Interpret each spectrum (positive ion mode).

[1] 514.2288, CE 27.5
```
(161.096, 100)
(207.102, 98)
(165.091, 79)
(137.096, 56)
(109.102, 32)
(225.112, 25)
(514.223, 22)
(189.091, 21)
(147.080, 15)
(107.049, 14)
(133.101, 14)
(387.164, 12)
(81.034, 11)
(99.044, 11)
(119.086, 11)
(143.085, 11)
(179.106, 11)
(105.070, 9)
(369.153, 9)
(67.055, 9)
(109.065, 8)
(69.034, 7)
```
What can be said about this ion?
Tentative composition C24H36NO11+.
Annotated peaks: m/z 514.223 C24H36NO11+ precursor; m/z 387.164 C18H27O9+; m/z 369.153 C18H25O8+; m/z 225.112 C12H17O4+; m/z 207.102 C12H15O3+; m/z 189.091 C12H13O2+; m/z 179.106 C11H15O2+; m/z 165.091 C10H13O2+; m/z 161.096 C11H13O+; m/z 147.080 C10H11O+; m/z 143.085 C11H11+; m/z 137.096 C9H13O+; m/z 133.101 C10H13+; m/z 119.086 C9H11+; m/z 109.102 C8H13+; m/z 109.065 C7H9O+; m/z 107.049 C7H7O+; m/z 105.070 C8H9+; m/z 99.044 C5H7O2+; m/z 81.034 C5H5O+; m/z 69.034 C4H5O+; m/z 67.055 C5H7+

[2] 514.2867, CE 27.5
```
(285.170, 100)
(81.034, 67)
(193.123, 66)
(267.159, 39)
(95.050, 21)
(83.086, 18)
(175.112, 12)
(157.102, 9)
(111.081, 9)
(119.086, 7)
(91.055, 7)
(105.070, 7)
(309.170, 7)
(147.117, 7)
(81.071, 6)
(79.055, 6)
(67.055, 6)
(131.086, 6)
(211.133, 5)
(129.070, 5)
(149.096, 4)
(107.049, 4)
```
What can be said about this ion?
Likely formula C22H40O12 ([M+NH4]+, ion C22H44NO12+).
Annotated peaks: m/z 267.159 C15H23O4+; m/z 211.133 C12H19O3+; m/z 193.123 C12H17O2+; m/z 175.112 C12H15O+; m/z 157.102 C12H13+; m/z 149.096 C10H13O+; m/z 147.117 C11H15+; m/z 131.086 C10H11+; m/z 129.070 C10H9+; m/z 119.086 C9H11+; m/z 111.081 C7H11O+; m/z 105.070 C8H9+; m/z 95.050 C6H7O+; m/z 91.055 C7H7+; m/z 83.086 C6H11+; m/z 81.071 C6H9+; m/z 81.034 C5H5O+; m/z 79.055 C6H7+; m/z 67.055 C5H7+

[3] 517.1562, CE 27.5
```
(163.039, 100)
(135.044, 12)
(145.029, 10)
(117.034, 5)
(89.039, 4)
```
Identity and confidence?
[M+H]+ of C22H28O14; a weak lead is O=C(C=Cc1ccc(OC2OC(CO)C(O)C(O)C2O)c(O)c1)OC1CC(O)(C(=O)O)CC(O)C1O or something close to it.
Chance of each structure for C22H28O14 [M+H]+: O=C(C=Cc1ccc(OC2OC(CO)C(O)C(O)C2O)c(O)c1)OC1CC(O)(C(=O)O)CC(O)C1O (0.13); 4-O-(4-O-glucopyranosylcaffeoyl)quinic acid, O=C(C=Cc1ccc(OC2OC(CO)C(O)C(O)C2O)c(O)c1)OC1C(O)CC(O)(C(=O)O)CC1O (0.06); none of these (0.81)
Annotated peaks: m/z 163.039 C9H7O3+; m/z 145.029 C9H5O2+; m/z 135.044 C8H7O2+; m/z 117.034 C8H5O+; m/z 89.039 C7H5+

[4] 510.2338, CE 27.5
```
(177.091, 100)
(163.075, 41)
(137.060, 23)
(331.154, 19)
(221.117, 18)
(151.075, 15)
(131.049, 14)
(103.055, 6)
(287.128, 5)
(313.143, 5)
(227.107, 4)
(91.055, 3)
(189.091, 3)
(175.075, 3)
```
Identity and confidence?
[M+NH4]+ of C25H32O10; a weak lead is COc1cc(C2Oc3c(OC)cc(CCCO)cc3C2COC2OCC(O)C(O)C2O)ccc1O or something close to it. Likely class: 2-arylbenzofuran flavonoids.
Chance of each structure for C25H32O10 [M+NH4]+: COc1cc(C2Oc3c(OC)cc(CCCO)cc3C2COC2OCC(O)C(O)C2O)ccc1O (0.37); COc1cc(C2Oc3c(OC)cc(CCCO)cc3C2COC2OC(CO)C(O)C2O)ccc1O (0.03); COc1cc(C2Oc3c(OC)cc(CCCOC4OCC(O)C(O)C4O)cc3C2CO)ccc1O (in silico) (0.03); none of these (0.57)
Annotated peaks: m/z 331.154 C19H23O5+; m/z 313.143 C19H21O4+; m/z 287.128 C17H19O4+; m/z 227.107 C15H15O2+; m/z 221.117 C13H17O3+; m/z 177.091 C11H13O2+; m/z 163.075 C10H11O2+; m/z 151.075 C9H11O2+; m/z 137.060 C8H9O2+; m/z 131.049 C9H7O+; m/z 103.055 C8H7+

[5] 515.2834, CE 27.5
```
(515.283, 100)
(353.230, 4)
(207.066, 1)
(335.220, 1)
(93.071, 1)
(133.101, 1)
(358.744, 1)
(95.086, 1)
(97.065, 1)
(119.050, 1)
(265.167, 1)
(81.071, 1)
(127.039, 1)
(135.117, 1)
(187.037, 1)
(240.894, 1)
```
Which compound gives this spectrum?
Tentative composition C24H44NaO10+.
Annotated peaks: m/z 515.283 C24H44NaO10+ precursor; m/z 353.230 C18H34NaO5+; m/z 335.220 C18H32NaO4+; m/z 207.066 C11H11O4+; m/z 135.117 C10H15+; m/z 133.101 C10H13+; m/z 127.039 C6H7O3+; m/z 119.050 C8H7O+; m/z 97.065 C6H9O+; m/z 95.086 C7H11+; m/z 93.071 C7H9+; m/z 81.071 C6H9+

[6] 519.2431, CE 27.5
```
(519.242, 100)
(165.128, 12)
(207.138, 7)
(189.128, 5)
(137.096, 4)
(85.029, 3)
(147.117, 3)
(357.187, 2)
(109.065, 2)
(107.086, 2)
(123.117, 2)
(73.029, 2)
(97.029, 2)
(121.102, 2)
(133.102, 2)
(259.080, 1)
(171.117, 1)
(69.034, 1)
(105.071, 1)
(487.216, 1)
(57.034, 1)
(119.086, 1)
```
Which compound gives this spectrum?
Likely formula C24H38O12 ([M+H]+, ion C24H39O12+).
Chance of each structure for C24H38O12 [M+H]+: CC(=O)C=CC12OC1(C)CC(OC1OC(COC3OCC(O)(CO)C3O)C(O)C(O)C1O)CC2(C)C (0.18); none of these (0.82)
Annotated peaks: m/z 519.242 C24H39O12+ precursor; m/z 487.216 C23H35O11+; m/z 207.138 C13H19O2+; m/z 189.128 C13H17O+; m/z 171.117 C13H15+; m/z 165.128 C11H17O+; m/z 147.117 C11H15+; m/z 137.096 C9H13O+; m/z 133.102 C10H13+; m/z 123.117 C9H15+; m/z 121.102 C9H13+; m/z 119.086 C9H11+; m/z 109.065 C7H9O+; m/z 107.086 C8H11+; m/z 105.071 C8H9+; m/z 97.029 C5H5O2+; m/z 85.029 C4H5O2+; m/z 73.029 C3H5O2+; m/z 69.034 C4H5O+; m/z 57.034 C3H5O+

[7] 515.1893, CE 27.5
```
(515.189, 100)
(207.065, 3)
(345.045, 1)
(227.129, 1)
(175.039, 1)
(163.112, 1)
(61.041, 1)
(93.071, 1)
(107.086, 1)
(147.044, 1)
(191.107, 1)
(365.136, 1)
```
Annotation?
Tentative composition C25H32NaO10+.
Annotated peaks: m/z 515.189 C25H32NaO10+ precursor; m/z 365.136 C20H22NaO5+; m/z 227.129 C12H19O4+; m/z 207.065 C11H11O4+; m/z 191.107 C12H15O2+; m/z 175.039 C10H7O3+; m/z 163.112 C11H15O+; m/z 147.044 C9H7O2+; m/z 107.086 C8H11+; m/z 93.071 C7H9+

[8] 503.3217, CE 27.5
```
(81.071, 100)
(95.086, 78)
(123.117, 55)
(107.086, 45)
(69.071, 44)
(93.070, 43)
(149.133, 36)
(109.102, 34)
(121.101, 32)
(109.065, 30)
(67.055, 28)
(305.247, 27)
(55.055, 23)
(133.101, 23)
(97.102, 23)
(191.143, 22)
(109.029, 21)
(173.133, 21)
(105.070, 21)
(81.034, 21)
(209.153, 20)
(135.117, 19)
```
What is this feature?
Fragments with one fitting formula: 173.133 C13H17+, 149.133 C11H17+, 135.117 C10H15+, 133.101 C10H13+, 123.117 C9H15+, 121.101 C9H13+, 109.102 C8H13+, 109.065 C7H9O+, 109.029 C6H5O2+, 107.086 C8H11+, 105.070 C8H9+, 97.102 C7H13+, 95.086 C7H11+, 93.070 C7H9+. Formula: undetermined. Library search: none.

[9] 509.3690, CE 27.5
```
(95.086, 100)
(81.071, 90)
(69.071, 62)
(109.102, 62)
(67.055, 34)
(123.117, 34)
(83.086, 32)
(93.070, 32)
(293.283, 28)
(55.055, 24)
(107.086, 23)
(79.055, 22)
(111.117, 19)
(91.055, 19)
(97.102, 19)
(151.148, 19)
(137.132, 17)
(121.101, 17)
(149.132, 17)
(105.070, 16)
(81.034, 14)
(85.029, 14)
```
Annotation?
Tentative composition C26H53O9+.
Annotated peaks: m/z 151.148 C11H19+; m/z 149.132 C11H17+; m/z 137.132 C10H17+; m/z 123.117 C9H15+; m/z 121.101 C9H13+; m/z 111.117 C8H15+; m/z 109.102 C8H13+; m/z 107.086 C8H11+; m/z 105.070 C8H9+; m/z 97.102 C7H13+; m/z 95.086 C7H11+; m/z 93.070 C7H9+; m/z 91.055 C7H7+; m/z 85.029 C4H5O2+; m/z 83.086 C6H11+; m/z 81.071 C6H9+; m/z 81.034 C5H5O+; m/z 79.055 C6H7+; m/z 69.071 C5H9+; m/z 67.055 C5H7+; m/z 55.055 C4H7+

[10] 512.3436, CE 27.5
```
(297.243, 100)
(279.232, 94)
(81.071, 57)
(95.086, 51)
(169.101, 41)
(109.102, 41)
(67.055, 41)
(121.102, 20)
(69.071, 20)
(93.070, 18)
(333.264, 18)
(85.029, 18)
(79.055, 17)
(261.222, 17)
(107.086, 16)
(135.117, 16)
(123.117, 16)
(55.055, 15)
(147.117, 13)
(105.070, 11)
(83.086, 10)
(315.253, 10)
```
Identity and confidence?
Fragments with one fitting formula: 169.101 C13H13+, 147.117 C11H15+, 135.117 C10H15+, 123.117 C9H15+, 121.102 C9H13+, 109.102 C8H13+, 107.086 C8H11+, 105.070 C8H9+, 95.086 C7H11+, 93.070 C7H9+, 85.029 C4H5O2+, 83.086 C6H11+. Formula: undetermined. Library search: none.

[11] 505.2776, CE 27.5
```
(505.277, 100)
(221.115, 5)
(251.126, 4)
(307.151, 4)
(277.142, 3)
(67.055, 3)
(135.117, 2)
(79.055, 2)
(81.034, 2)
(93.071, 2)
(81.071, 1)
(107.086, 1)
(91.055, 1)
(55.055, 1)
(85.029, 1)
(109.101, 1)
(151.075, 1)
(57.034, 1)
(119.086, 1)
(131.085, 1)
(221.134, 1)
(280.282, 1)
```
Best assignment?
Likely formula C26H42O8 ([M+Na]+, ion C26H42NaO8+).
Annotated peaks: m/z 505.277 C26H42NaO8+ precursor; m/z 307.151 C15H24NaO5+; m/z 277.142 C14H22NaO4+; m/z 251.126 C12H20NaO4+; m/z 221.115 C11H18NaO3+; m/z 151.075 C9H11O2+; m/z 135.117 C10H15+; m/z 131.085 C10H11+; m/z 119.086 C9H11+; m/z 109.101 C8H13+; m/z 107.086 C8H11+; m/z 93.071 C7H9+; m/z 91.055 C7H7+; m/z 85.029 C4H5O2+; m/z 81.071 C6H9+; m/z 81.034 C5H5O+; m/z 79.055 C6H7+; m/z 67.055 C5H7+; m/z 57.034 C3H5O+; m/z 55.055 C4H7+

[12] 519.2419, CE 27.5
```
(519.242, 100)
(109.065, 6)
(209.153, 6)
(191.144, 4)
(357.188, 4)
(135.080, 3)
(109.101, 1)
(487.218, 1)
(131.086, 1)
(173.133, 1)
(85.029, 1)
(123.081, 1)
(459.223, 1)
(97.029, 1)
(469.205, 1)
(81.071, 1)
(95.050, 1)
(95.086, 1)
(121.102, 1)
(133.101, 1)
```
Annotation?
Neutral losses: C6H10O5 to 357.188. Fragments with one fitting formula: 173.133 C13H17+, 135.080 C9H11O+, 133.101 C10H13+, 131.086 C10H11+, 123.081 C8H11O+, 109.101 C8H13+, 109.065 C7H9O+, 95.086 C7H11+. Formula: undetermined. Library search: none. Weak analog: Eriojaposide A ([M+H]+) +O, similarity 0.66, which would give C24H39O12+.

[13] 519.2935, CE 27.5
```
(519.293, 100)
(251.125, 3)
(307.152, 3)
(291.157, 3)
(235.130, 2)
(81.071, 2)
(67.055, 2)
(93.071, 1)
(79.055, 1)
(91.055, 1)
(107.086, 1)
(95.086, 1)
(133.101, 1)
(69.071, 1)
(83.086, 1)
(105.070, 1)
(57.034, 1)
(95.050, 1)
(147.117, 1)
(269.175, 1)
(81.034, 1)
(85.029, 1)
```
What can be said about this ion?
Likely formula C27H44O8 ([M+Na]+, ion C27H44NaO8+).
Annotated peaks: m/z 519.293 C27H44NaO8+ precursor; m/z 307.152 C15H24NaO5+; m/z 291.157 C15H24NaO4+; m/z 269.175 C15H25O4+; m/z 251.125 C12H20NaO4+; m/z 235.130 C12H20NaO3+; m/z 147.117 C11H15+; m/z 133.101 C10H13+; m/z 107.086 C8H11+; m/z 105.070 C8H9+; m/z 95.086 C7H11+; m/z 95.050 C6H7O+; m/z 93.071 C7H9+; m/z 91.055 C7H7+; m/z 85.029 C4H5O2+; m/z 83.086 C6H11+; m/z 81.071 C6H9+; m/z 81.034 C5H5O+; m/z 79.055 C6H7+; m/z 69.071 C5H9+; m/z 67.055 C5H7+; m/z 57.034 C3H5O+

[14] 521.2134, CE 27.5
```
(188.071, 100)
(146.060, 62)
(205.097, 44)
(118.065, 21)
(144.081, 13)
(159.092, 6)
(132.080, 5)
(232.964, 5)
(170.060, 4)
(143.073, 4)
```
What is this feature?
Fragments with one fitting formula: 159.092 C10H11N2+, 144.081 C10H10N+, 118.065 C8H8N+. Formula: undetermined. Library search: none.

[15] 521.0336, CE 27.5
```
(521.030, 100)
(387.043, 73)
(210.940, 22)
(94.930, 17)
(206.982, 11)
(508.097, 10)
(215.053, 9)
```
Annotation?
Ranked ion formulas (unconfirmed): C17H20Cl2N2NaO11+ (score 0.34, explains 73%). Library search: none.

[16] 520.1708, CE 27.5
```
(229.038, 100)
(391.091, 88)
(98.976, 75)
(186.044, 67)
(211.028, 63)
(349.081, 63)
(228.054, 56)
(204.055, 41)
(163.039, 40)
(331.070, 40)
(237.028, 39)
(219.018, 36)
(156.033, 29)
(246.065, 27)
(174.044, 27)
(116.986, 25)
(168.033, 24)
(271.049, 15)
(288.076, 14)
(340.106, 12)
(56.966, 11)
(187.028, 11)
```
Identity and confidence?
Neutral losses: C6H12O6 to 340.106. Ranked ion formulas (unconfirmed): C18H36NO12P2+ (score 0.18, explains 100%). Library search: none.

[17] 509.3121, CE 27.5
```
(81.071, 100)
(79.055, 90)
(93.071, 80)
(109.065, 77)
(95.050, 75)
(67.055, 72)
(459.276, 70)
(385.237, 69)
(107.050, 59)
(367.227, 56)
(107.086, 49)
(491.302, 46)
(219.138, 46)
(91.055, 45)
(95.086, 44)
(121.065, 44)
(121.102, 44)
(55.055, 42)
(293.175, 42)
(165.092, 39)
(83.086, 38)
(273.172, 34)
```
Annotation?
Tentative composition C28H45O8+.
Annotated peaks: m/z 293.175 C17H25O4+; m/z 219.138 C14H19O2+; m/z 165.092 C10H13O2+; m/z 121.102 C9H13+; m/z 121.065 C8H9O+; m/z 109.065 C7H9O+; m/z 107.086 C8H11+; m/z 107.050 C7H7O+; m/z 95.086 C7H11+; m/z 95.050 C6H7O+; m/z 93.071 C7H9+; m/z 91.055 C7H7+; m/z 83.086 C6H11+; m/z 81.071 C6H9+; m/z 79.055 C6H7+; m/z 67.055 C5H7+; m/z 55.055 C4H7+

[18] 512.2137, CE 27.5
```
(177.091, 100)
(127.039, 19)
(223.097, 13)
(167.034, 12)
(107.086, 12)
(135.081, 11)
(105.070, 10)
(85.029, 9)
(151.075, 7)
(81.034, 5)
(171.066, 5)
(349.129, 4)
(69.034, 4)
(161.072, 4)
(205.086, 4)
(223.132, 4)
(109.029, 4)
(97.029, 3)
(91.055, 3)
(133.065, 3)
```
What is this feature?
Fragments with one fitting formula: 135.081 C9H11O+, 127.039 C6H7O3+, 107.086 C8H11+, 105.070 C8H9+. Formula: undetermined. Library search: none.

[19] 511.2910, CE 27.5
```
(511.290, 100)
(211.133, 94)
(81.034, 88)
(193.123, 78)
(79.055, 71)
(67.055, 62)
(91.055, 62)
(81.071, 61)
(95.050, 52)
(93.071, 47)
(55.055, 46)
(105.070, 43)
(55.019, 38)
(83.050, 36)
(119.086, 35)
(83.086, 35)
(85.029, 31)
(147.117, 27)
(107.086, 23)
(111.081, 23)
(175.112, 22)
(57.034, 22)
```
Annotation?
Likely formula C27H42O9 ([M+H]+, ion C27H43O9+).
Annotated peaks: m/z 511.290 C27H43O9+ precursor; m/z 211.133 C12H19O3+; m/z 193.123 C12H17O2+; m/z 175.112 C12H15O+; m/z 147.117 C11H15+; m/z 119.086 C9H11+; m/z 111.081 C7H11O+; m/z 107.086 C8H11+; m/z 105.070 C8H9+; m/z 95.050 C6H7O+; m/z 93.071 C7H9+; m/z 91.055 C7H7+; m/z 85.029 C4H5O2+; m/z 83.086 C6H11+; m/z 83.050 C5H7O+; m/z 81.071 C6H9+; m/z 81.034 C5H5O+; m/z 79.055 C6H7+; m/z 67.055 C5H7+; m/z 57.034 C3H5O+; m/z 55.055 C4H7+; m/z 55.019 C3H3O+

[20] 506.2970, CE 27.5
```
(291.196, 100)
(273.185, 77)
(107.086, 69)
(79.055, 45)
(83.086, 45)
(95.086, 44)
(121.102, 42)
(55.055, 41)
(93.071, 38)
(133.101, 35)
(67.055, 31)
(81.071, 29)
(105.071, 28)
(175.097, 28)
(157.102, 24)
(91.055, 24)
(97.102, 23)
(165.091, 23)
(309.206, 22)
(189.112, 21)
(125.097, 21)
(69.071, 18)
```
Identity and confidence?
Fragments with one fitting formula: 165.091 C10H13O2+, 157.102 C12H13+, 133.101 C10H13+, 125.097 C8H13O+, 121.102 C9H13+, 107.086 C8H11+, 95.086 C7H11+, 81.071 C6H9+. Formula: undetermined. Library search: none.

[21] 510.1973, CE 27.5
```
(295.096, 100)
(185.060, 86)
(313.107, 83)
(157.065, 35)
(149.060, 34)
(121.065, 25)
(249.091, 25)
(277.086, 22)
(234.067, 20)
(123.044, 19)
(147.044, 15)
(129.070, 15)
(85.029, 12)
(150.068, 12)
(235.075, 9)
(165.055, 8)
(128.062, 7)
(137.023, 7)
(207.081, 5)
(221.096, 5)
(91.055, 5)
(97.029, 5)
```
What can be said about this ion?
Likely formula C24H28O11 ([M+NH4]+, ion C24H32NO11+).
Annotated peaks: m/z 313.107 C18H17O5+; m/z 277.086 C18H13O3+; m/z 249.091 C17H13O2+; m/z 235.075 C16H11O2+; m/z 234.067 C16H10O2+•; m/z 221.096 C16H13O+; m/z 207.081 C15H11O+; m/z 185.060 C12H9O2+; m/z 165.055 C9H9O3+; m/z 157.065 C11H9O+; m/z 150.068 C9H10O2+•; m/z 149.060 C9H9O2+; m/z 147.044 C9H7O2+; m/z 137.023 C7H5O3+; m/z 129.070 C10H9+; m/z 123.044 C7H7O2+; m/z 121.065 C8H9O+; m/z 97.029 C5H5O2+; m/z 91.055 C7H7+; m/z 85.029 C4H5O2+

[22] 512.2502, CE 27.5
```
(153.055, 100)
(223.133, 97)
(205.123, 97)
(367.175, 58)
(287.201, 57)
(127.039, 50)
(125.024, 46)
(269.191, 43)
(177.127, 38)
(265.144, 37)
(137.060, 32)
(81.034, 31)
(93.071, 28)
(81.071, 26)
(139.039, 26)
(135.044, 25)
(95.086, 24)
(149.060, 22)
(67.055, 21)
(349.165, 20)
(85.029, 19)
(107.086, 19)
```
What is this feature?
Fragments with one fitting formula: 153.055 C8H9O3+, 139.039 C7H7O3+, 137.060 C8H9O2+, 127.039 C6H7O3+, 125.024 C6H5O3+, 107.086 C8H11+, 95.086 C7H11+. Ranked ion formulas (unconfirmed): C25H38NO10+ (score 0.36, explains 84%). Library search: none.

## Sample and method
Source given for the study: Bergenia purpurascens
Mass spectrometer: Q Exactive
Study: Reference metabolome of Bergenia purpurascens, several tissues, redundant spectra removed
